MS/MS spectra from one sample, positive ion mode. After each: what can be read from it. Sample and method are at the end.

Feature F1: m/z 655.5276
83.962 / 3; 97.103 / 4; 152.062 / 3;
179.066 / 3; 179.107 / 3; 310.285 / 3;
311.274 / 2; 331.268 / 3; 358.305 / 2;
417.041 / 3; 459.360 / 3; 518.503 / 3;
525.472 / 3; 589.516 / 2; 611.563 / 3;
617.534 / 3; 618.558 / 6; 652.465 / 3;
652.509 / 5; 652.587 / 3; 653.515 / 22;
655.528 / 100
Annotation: Formula candidates: C37H71N2O7+ (score 0.11, explains 58%). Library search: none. It comes off at 756 s.

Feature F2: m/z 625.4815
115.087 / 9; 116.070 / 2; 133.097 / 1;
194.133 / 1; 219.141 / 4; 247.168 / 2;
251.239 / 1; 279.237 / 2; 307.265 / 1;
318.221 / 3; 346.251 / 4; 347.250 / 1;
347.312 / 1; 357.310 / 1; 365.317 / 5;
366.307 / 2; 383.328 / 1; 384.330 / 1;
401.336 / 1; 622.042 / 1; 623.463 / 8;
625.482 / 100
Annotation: Best ion formula, uncertain: C40H65O5+. This scan alone may not settle the call. It comes off at 756 s.

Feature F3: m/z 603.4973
95.087 / 14 <C7H11+>; 123.119 / 14; 125.096 / 13 <C8H13O+>;
135.115 / 9; 145.102 / 14 <C11H13+>; 187.150 / 12 <C14H19+>;
279.234 / 24 <C18H31O2+>; 305.249 / 14 <C20H33O2+>; 307.266 / 22 <C20H35O2+>;
425.341 / 37; 471.382 / 13 <C31H51O3+ loss of C7H16O2>; 489.395 / 69 <C31H53O4+ loss of C7H14O>;
490.398 / 19; 491.402 / 13; 557.452 / 10;
585.487 / 50 <C38H65O4+ loss of H2O>; 586.493 / 18; 587.503 / 30;
588.500 / 15; 600.466 / 33; 601.484 / 56;
603.498 / 100 <C38H67O5+ precursor>
Annotation: Ion formula C38H67O5+; adduct and structure open. This scan alone may not settle the call. Estimated probability 0.93. It comes off at 756 s.
Candidates for C38H66O5 [M+H]+, with the chance of each: 1-(3-hexadecanoyl-2,4,6-trihydroxyphenyl)hexadecan-1-one, CCCCCCCCCCCCCCCC(=O)c1c(O)cc(O)c(C(=O)CCCCCCCCCCCCCCC)c1O (25%); other (75%)

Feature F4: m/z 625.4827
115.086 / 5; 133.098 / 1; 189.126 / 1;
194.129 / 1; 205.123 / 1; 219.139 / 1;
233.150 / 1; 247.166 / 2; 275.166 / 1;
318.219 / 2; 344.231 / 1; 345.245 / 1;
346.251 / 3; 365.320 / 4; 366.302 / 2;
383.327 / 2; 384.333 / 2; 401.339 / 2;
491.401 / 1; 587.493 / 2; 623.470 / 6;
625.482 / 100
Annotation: Best ion formula, uncertain: C40H65O5+. This scan alone may not settle the call. It comes off at 757 s.

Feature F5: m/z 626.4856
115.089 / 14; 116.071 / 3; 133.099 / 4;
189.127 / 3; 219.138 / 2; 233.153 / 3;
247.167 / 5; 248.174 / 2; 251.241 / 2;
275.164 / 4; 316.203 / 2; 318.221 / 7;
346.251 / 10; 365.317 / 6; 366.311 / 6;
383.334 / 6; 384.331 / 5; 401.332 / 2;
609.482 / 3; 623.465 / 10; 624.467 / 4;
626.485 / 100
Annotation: Best ion formula, uncertain: C40H65O5+. The selected precursor is its M+1 isotope peak. It comes off at 757 s.

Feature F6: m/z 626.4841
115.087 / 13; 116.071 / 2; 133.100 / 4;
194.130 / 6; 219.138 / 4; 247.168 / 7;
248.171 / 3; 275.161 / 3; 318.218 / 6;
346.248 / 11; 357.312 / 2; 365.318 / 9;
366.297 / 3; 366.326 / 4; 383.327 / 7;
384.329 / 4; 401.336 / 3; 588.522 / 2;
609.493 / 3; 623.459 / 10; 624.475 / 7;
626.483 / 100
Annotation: Best ion formula, uncertain: C40H65O5+. The selected precursor is its M+1 isotope peak. It comes off at 759 s.

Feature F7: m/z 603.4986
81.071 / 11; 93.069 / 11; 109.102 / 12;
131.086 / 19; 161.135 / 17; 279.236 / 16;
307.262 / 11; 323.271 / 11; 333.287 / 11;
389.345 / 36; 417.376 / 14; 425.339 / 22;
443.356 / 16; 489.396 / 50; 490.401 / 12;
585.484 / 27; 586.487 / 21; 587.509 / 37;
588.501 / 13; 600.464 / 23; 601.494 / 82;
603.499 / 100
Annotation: Best ion formula, uncertain: C38H67O5+. It comes off at 760 s.

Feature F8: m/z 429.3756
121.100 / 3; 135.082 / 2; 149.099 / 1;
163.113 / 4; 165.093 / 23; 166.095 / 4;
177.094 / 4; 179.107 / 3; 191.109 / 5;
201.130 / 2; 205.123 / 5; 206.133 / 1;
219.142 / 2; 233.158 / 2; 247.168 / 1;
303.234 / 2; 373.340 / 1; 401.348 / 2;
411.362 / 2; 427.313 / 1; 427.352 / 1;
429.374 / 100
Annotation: Ion formula C29H49O2+; adduct and structure open. It comes off at 764 s.

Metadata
Source: Mus musculus
Mass spectrometer: maXis
Preparation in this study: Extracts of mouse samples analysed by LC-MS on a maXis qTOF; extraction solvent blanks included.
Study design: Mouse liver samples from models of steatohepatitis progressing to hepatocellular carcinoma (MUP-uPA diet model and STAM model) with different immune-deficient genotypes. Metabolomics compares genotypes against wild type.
Model: MUP-uPA
Genotype: Cd8a knockout
Project: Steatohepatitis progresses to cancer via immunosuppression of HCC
